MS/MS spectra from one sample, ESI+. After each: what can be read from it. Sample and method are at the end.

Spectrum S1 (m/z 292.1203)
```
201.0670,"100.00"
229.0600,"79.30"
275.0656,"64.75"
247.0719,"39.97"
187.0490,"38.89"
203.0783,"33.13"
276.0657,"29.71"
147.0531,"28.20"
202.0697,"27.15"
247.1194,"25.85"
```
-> No formula scored well. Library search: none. Retention 283 s.

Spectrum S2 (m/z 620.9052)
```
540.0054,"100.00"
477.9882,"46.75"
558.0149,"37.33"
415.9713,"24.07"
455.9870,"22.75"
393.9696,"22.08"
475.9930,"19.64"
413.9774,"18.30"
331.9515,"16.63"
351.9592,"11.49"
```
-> Reads as inorganic or metal-containing ion. (p = 0.80). Retention 646 s.

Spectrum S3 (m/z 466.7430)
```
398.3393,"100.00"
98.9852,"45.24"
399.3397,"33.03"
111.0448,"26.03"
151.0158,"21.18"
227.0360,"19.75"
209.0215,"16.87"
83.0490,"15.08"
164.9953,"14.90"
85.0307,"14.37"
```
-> Fragments with one fitting formula: 111.0448 C6H7O2+. No formula scored well. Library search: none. Retention 347 s.

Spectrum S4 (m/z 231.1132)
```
158.0958,"100.00" C11H12N+ (loss of C2H3NO2)
143.0718,"77.83" C10H9N+•
144.0813,"39.40" C10H10N+ (loss of C3H5NO2)
168.0801,"39.40" C12H10N+ (loss of CH5NO2)
156.0808,"26.73" C11H10N+ (loss of C2H5NO2)
154.0645,"25.07" C11H8N+ (loss of C2H7NO2)
159.0953,"23.56"
130.0650,"19.29" C9H8N+
157.0870,"19.14"
167.0733,"18.74" C12H9N+•
```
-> [M+H]+ of C13H14N2O2; best candidate, uncertain: Tetrahydroharman-3-carboxylic acid, CC1NC(C(=O)O)Cc2c1[nH]c1ccccc21. Class: Harmala alkaloids. (p = 0.69). Retention 216 s.
Chance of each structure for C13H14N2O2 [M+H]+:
- 0.69 Tetrahydroharman-3-carboxylic acid, CC1NC(C(=O)O)Cc2c1[nH]c1ccccc21
- 0.04 CC1c2c([nH]c3ccccc23)CNC1C(=O)O
- 0.27 none of these

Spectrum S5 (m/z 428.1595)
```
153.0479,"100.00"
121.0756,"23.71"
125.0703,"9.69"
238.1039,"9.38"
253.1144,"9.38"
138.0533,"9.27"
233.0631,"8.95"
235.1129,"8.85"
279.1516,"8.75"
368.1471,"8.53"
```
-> Fragments with one fitting formula: 121.0756 C7H9N2+. No formula scored well. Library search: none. Retention 217 s.

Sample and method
Species: Solanum tuberosum
Acquired on: maXis Impact
Study design: Metabolites of potato tubers were profiled by C18 LC-MS/MS in positive mode. Six potato types with white, red or purple flesh were compared after six processing methods (raw, baked, fried, chipped, microwaved, steamed), with three replicates each.
Treatment: Chips
Method: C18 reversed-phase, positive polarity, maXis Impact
Strain: Atlantic
Material: potato tuber
Flesh color: White
Data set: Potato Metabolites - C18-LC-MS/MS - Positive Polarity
